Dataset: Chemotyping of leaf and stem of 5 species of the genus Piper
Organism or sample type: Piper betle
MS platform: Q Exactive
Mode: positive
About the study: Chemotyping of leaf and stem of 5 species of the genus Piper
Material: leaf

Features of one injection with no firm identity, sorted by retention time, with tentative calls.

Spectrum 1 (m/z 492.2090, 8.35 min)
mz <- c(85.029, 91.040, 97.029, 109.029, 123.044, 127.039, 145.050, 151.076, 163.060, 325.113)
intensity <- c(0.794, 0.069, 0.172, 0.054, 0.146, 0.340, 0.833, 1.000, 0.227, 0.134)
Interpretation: [M+NH4]+ of C21H30O12; probably C=CCc1ccc(OC2OC(COC3OC(CO)C(O)C(O)C3O)C(O)C(O)C2O)c(O)c1 or a near isomer. Likely class: Organooxygen compounds.
Peak assignments: m/z 85.029 C4H5O2+; m/z 91.040 C3H7O3+; m/z 97.029 C5H5O2+; m/z 109.029 C6H5O2+; m/z 123.044 C7H7O2+; m/z 127.039 C6H7O3+; m/z 145.050 C6H9O4+; m/z 151.076 C9H11O2+; m/z 163.060 C6H11O5+; m/z 325.113 C12H21O10+

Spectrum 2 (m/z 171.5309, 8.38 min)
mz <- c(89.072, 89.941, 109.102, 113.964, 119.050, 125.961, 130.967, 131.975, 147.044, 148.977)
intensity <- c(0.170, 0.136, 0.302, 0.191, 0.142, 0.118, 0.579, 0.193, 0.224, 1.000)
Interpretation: Not annotated.

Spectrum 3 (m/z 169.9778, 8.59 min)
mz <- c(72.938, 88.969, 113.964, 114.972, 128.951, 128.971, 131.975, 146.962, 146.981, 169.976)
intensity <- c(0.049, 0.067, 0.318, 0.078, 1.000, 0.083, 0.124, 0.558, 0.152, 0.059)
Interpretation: Reads as inorganic or metal-containing ion.

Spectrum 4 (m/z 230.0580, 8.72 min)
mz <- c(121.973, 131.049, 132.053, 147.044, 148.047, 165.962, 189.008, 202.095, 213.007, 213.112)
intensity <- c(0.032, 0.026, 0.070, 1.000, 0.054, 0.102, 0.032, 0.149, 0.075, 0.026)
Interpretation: Formula candidates: C9H13NO4P+ 0.10.

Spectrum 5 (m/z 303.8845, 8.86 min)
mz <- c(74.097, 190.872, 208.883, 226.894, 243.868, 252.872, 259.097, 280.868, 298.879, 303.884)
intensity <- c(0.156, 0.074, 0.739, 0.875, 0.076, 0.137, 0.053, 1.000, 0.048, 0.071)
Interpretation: Reads as inorganic or metal-containing ion.

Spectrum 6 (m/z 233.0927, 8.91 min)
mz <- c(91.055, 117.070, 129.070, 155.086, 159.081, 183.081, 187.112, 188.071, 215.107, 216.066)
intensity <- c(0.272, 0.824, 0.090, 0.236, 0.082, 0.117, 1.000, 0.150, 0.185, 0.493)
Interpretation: Best ion formula, uncertain: C12H13N2O3+.
Peak assignments: m/z 91.055 C7H7+; m/z 117.070 C9H9+; m/z 129.070 C10H9+; m/z 159.081 C11H11O+ loss of CH2N2O2; m/z 188.071 C11H10NO2+ loss of CH3NO; m/z 216.066 C12H10NO3+ loss of NH3

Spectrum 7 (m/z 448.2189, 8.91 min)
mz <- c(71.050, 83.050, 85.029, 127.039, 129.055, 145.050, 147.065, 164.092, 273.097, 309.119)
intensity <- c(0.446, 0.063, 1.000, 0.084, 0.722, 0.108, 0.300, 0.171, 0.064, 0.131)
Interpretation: [M+NH4]+ of C20H30O10; a weak lead is CC1OC(OC2C(O)C(CO)OC(OCCc3ccccc3)C2O)C(O)C(O)C1O or something close to it. Likely class: Organooxygen compounds.
Candidates for C20H30O10 [M+NH4]+, with the chance of each: 2-Phenylethyl D-rutinoside, CC1OC(OCC2OC(OCCc3ccccc3)C(O)C(O)C2O)C(O)C(O)C1O, p=0.30; CC1OC(OC2C(O)C(CO)OC(OCCc3ccccc3)C2O)C(O)C(O)C1O, p=0.05; CC1OC(OC2C(OCCc3ccccc3)OC(CO)C(O)C2O)C(O)C(O)C1O, p=0.04; none of these, p=0.61
Peak assignments: m/z 71.050 C4H7O+; m/z 83.050 C5H7O+; m/z 85.029 C4H5O2+; m/z 127.039 C6H7O3+; m/z 129.055 C6H9O3+; m/z 145.050 C6H9O4+; m/z 147.065 C6H11O4+; m/z 164.092 C6H14NO4+; m/z 273.097 C12H17O7+; m/z 309.119 C12H21O9+

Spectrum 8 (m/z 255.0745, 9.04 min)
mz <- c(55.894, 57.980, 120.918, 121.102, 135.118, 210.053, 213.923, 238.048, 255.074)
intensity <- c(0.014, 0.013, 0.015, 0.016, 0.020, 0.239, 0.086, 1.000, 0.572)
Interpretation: Neutral losses: NH3 to 238.048, CH3NO to 210.053. Formula candidates: C7H16N2O6P+ 0.76; C12H12N2NaO3+ 0.15. Top candidate: [M+H]+ of C7H15N2O6P. Under C7H16N2O6P+: peaks explained: 238.048 C7H13NO6P+, 210.053 C6H13NO5P+.

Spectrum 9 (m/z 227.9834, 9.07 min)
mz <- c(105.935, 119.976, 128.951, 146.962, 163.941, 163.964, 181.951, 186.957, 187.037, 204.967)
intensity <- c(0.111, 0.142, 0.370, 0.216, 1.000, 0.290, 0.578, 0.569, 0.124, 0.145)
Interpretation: Reads as inorganic or metal-containing ion.

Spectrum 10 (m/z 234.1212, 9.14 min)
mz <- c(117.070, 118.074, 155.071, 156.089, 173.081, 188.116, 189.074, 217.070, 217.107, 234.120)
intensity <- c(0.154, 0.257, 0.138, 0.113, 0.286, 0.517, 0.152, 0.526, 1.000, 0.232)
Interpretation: Ion formula C14H17O3+; adduct and structure open. The selected precursor is its M+1 isotope peak.

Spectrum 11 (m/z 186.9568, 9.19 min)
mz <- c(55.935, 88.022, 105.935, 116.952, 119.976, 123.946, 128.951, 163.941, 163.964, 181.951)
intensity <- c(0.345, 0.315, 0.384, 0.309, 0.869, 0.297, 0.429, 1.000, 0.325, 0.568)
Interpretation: Reads as inorganic or metal-containing ion.

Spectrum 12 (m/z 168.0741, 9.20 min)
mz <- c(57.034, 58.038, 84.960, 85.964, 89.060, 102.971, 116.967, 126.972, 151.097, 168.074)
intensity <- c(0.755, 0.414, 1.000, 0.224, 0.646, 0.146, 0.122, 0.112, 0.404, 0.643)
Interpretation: Low-mass fragments fit 89.060 C4H9O2+. Often a marker: 89.060 (polyethylene glycol unit); isomers are possible.

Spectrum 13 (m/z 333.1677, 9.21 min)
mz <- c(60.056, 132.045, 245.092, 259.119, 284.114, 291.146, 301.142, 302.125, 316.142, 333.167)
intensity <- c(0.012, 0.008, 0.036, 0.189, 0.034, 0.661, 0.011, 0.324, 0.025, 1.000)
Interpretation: Neutral losses: CH5N to 302.125. Formula candidates: C15H29N2O2S2+ 0.36.

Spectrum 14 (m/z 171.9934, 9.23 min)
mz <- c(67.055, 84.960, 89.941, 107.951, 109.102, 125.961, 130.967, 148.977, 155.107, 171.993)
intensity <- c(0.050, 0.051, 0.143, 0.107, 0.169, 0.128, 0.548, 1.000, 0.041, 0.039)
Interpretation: Reads as inorganic or metal-containing ion.

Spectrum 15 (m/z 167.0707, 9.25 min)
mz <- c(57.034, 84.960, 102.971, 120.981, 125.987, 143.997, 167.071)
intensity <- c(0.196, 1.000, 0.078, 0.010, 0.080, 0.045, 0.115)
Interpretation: Best ion formula, uncertain: C9H11O3+. May be an in-source fragment. Much of the strong signal is not assigned to this ion.
